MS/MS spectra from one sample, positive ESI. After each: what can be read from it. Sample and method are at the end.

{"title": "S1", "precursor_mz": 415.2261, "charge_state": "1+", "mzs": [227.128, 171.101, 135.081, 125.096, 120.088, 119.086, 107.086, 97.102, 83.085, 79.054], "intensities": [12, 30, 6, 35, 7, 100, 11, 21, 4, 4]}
Ranked ion formulas (unconfirmed): C21H36O6P+ 0.54; C23H31N2O5+ 0.11. The first would be C21H35O6P as [M+H]+. If C21H36O6P+: peaks explained: 171.101 C9H15O3+, 135.081 C9H11O+, 125.096 C8H13O+, 119.086 C9H11+, 107.086 C8H11+, 97.102 C7H13+, 79.054 C6H7+. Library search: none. Observed at 5.4 min.

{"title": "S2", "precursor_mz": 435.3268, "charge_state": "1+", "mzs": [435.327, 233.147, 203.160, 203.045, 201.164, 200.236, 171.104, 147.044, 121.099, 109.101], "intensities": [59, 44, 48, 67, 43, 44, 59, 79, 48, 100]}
Ion formula probably C30H43O2+. Much of the strong signal is not assigned to this ion. Observed at 5.4 min.

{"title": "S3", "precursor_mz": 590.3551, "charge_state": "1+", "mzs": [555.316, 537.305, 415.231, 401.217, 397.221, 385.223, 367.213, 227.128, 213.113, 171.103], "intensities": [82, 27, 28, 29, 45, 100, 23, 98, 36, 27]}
Precursor loses H2O + NH3 to 555.316. No confident formula. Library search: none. Observed at 5.5 min.

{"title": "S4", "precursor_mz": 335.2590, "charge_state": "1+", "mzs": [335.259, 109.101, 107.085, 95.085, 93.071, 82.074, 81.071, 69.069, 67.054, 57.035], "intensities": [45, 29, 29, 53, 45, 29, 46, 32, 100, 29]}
Ion formula probably C21H35O3+. Observed at 5.5 min.
Fragment ions: 335.259 precursor; 109.101 C8H13+; 107.085 C8H11+; 95.085 C7H11+; 93.071 C7H9+; 81.071 C6H9+; 69.069 C5H9+; 67.054 C5H7+; 57.035 C3H5O+

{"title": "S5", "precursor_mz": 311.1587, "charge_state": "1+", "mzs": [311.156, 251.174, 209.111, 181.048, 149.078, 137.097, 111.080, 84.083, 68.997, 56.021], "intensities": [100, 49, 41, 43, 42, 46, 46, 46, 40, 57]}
No confident formula. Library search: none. Observed at 5.6 min.

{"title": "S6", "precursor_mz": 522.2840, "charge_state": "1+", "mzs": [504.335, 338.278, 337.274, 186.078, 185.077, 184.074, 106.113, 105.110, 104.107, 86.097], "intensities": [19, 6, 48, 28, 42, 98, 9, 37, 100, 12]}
A weak lead: LPS 18:2, C24H44NO9P, [M+H]+. Observed at 5.9 min.
Fragment ions: 337.274 C21H37O3+ (loss of C3H8NO6P); 184.074 C5H15NO4P+; 104.107 C5H14NO+; 86.097 C5H12N+

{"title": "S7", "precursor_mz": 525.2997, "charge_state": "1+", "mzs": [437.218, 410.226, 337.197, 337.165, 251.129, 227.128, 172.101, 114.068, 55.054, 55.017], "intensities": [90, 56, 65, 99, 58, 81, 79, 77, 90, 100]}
Ion formula probably C26H47NaO7P+. Another ion of the same compound would help confirm this. Observed at 5.9 min.

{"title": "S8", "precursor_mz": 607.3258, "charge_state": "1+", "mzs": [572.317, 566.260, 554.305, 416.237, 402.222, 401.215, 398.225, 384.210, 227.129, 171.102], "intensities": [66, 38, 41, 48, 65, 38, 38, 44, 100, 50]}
No confident formula. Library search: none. Observed at 6.3 min.

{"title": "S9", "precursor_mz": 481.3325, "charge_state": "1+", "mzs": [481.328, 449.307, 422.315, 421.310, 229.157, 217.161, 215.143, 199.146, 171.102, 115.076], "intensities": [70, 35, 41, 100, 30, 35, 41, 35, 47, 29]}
Precursor loses CH4O to 449.307, C2H4O2 to 421.310. Fragments with one fitting formula: 115.076 C6H11O2+. No confident formula. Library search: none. Observed at 6.4 min.

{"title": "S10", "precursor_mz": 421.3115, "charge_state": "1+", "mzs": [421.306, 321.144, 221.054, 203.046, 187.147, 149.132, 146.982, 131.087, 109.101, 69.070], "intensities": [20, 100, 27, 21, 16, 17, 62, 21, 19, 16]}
Composition C29H41O2+; not identified further. Another ion of the same compound would help confirm this. Observed at 6.4 min.

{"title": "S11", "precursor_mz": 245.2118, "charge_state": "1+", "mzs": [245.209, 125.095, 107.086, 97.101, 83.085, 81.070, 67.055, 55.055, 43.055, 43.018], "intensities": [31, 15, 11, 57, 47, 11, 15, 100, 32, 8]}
[M+H]+ of C14H28O3; a weak lead is 7-hydroxyheptyl heptanoate, CCCCCCC(=O)OCCCCCCCO or something close to it. Observed at 6.5 min.
Fragment ions: 107.086 C8H11+ (loss of C6H18O3); 97.101 C7H13+ (loss of C7H16O3); 83.085 C6H11+ (loss of C8H18O3); 81.070 C6H9+ (loss of C8H20O3); 67.055 C5H7+ (loss of C9H22O3); 55.055 C4H7+ (loss of C10H22O3); 43.055 C3H7+; 43.018 C2H3O+

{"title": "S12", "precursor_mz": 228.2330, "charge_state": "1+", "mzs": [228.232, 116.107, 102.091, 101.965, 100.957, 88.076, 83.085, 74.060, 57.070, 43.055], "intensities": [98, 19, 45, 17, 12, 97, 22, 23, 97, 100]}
[M+H]+ of C14H29NO; probably Tetradecanamide, CCCCCCCCCCCCCC(N)=O or a near isomer. Likely class: Fatty Acyls. Observed at 6.5 min.
Chance of each structure for C14H29NO [M+H]+: Tetradecanamide, CCCCCCCCCCCCCC(N)=O 85%; other 15%
Fragment ions: 228.232 precursor; 116.107 C6H14NO+ (loss of C8H16); 102.091 C5H12NO+ (loss of C9H18); 88.076 C4H10NO+ (loss of C10H20); 83.085 C6H11+ (loss of C8H19NO); 74.060 C3H8NO+ (loss of C11H22); 57.070 C4H9+ (loss of C10H21NO); 43.055 C3H7+ (loss of C11H23NO)

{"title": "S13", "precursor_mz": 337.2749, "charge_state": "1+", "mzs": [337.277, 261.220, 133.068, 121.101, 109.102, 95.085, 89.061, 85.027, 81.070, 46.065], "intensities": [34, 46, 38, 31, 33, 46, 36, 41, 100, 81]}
Ion formula probably C21H37O3+. Observed at 7.1 min.

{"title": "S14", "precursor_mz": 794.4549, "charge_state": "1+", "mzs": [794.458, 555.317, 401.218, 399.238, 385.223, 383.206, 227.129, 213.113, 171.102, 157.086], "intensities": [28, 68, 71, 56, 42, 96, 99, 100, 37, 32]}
No confident formula. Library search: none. Observed at 7.1 min.

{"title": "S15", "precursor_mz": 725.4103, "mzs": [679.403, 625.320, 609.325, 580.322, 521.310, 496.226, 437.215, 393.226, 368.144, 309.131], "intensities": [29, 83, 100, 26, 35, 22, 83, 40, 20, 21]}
Precursor loses CH2O2 to 679.403. Ranked ion formulas (unconfirmed): C33H61N2O15+ 0.22. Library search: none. Observed at 7.2 min.

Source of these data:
Run type: pooled QC
Method: positive ESI, C18, iterative data-dependent MS/MS, collision energy 20 eV
Title: Apple Fruit Methanolic Extraction of Metabolites - Data Dependent LC-MSMS
MassIVE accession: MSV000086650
